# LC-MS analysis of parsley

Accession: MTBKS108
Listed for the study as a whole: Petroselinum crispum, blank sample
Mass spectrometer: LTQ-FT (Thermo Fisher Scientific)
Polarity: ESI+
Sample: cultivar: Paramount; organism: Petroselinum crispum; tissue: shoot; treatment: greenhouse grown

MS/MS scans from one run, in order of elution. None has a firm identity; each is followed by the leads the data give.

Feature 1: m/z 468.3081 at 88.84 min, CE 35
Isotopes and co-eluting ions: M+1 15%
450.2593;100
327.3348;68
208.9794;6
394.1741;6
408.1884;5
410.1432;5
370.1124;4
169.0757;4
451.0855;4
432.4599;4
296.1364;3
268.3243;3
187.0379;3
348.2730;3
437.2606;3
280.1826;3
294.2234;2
Tentative composition C22H47NO7P+. A better scan would help confirm this. Some main peaks are unassigned, so the spectrum may be mixed.

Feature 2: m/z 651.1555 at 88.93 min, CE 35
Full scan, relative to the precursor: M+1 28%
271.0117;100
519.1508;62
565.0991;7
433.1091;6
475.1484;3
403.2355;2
Ranked ion formulas (unconfirmed): C21H37N2O17P2+ (93% of fragment height).

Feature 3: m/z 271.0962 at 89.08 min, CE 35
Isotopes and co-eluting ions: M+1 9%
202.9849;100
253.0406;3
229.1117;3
Composition C16H15O4+; not identified further. A better scan would help confirm this. Some main peaks are unassigned, so the spectrum may be mixed.

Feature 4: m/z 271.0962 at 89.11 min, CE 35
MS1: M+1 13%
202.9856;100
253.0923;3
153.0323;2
Composition C16H15O4+; not identified further. A better scan would help confirm this. Some main peaks are unassigned, so the spectrum may be mixed.

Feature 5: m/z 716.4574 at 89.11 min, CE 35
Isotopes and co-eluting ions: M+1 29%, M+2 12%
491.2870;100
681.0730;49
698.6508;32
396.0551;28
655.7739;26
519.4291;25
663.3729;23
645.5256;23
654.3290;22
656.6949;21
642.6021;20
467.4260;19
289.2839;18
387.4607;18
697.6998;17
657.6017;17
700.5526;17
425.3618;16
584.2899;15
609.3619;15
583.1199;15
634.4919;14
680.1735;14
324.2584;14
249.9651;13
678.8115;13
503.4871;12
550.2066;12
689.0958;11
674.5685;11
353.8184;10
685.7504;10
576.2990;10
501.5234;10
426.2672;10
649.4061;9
Tentative composition C37H66NO12+. Some main peaks are unassigned, so the spectrum may be mixed.

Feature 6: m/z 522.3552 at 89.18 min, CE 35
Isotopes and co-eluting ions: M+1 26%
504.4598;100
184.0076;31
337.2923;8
Tentative composition C26H53NO7P+. Some main peaks are unassigned, so the spectrum may be mixed.

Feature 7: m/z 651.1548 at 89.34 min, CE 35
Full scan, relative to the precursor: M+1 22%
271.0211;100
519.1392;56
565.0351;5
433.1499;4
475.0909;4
Composition C29H31O17+; not identified further. A better scan would help confirm this.

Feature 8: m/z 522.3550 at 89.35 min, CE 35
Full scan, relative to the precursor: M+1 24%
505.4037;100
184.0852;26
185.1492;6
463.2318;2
Tentative composition C26H53NO7P+. A better scan would help confirm this. Some main peaks are unassigned, so the spectrum may be mixed.

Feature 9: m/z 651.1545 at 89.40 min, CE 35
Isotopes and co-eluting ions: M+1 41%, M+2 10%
271.0240;100
519.1379;55
433.0475;6 <C12H17O17+>
565.0652;4
475.0648;3
403.2834;2
632.7093;2
Composition C29H31O17+; not identified further. A better scan would help confirm this. Estimated probability 0.98.

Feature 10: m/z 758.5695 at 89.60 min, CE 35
461.3974;100 <C30H53O3+>
529.4799;28
605.3514;19
479.2327;13
511.4475;13
466.2013;11
547.2488;10
443.3139;10 <C21H48O7P+>
307.3247;9
534.4047;9
543.3483;9
465.2529;9
740.3297;7
229.2073;7
623.4882;5
561.0043;4
405.3912;4
297.2867;3
533.2285;3
353.3478;3
587.5090;3
275.2182;3
741.4515;2
655.4739;2
614.3436;2
437.3510;2
619.6004;2
512.2187;2
Tentative composition C42H81NO8P+. Class: Glycerophospholipids. Estimated probability 0.90. The spectrum may be mixed.

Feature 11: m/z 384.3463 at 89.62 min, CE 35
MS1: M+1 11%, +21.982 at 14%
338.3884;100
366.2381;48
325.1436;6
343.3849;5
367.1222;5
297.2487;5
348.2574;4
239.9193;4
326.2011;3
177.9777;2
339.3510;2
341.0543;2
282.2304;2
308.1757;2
Tentative composition C23H46NO3+. A better scan would help confirm this. Some main peaks are unassigned, so the spectrum may be mixed.

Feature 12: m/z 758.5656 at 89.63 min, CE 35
461.3904;100
529.3542;26 <C28H52NO6P+•>
443.2894;13
479.2460;11
511.2810;11
605.4600;11
547.4521;9
534.5192;8
307.2352;8
543.3790;6 <C30H56O6P+>
466.4146;6
465.3982;6
351.2173;4
740.4135;3
463.4376;3
229.2326;3
705.4420;3
524.9961;3
503.2020;3
561.3724;3
429.1241;3
623.2728;3
492.5981;2
702.6299;2
467.2327;2
233.1380;2
Likely the lipid PC 34:2 (C42H80NO8P, [M+H]+). A better scan would help confirm this. Estimated probability 0.84. The spectrum may be mixed.

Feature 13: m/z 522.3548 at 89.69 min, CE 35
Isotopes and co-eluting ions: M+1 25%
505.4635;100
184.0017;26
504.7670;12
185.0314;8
Composition C26H53NO7P+; not identified further. A better scan would help confirm this. Some main peaks are unassigned, so the spectrum may be mixed.

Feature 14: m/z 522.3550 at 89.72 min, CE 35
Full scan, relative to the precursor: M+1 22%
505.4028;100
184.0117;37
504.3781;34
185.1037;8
Composition C26H53NO7P+; not identified further. A better scan would help confirm this. Some main peaks are unassigned, so the spectrum may be mixed.

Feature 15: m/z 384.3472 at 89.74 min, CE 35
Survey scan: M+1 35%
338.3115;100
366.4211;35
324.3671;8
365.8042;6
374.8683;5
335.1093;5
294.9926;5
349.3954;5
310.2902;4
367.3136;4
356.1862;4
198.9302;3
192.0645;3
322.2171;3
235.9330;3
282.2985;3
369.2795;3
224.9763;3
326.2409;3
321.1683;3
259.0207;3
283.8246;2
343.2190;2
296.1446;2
Tentative composition C23H46NO3+. Some main peaks are unassigned, so the spectrum may be mixed.

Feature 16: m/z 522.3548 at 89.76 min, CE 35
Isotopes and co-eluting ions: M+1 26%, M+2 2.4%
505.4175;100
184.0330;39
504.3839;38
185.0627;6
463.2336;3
Composition C26H53NO7P+; not identified further. A better scan would help confirm this. Some main peaks are unassigned, so the spectrum may be mixed.
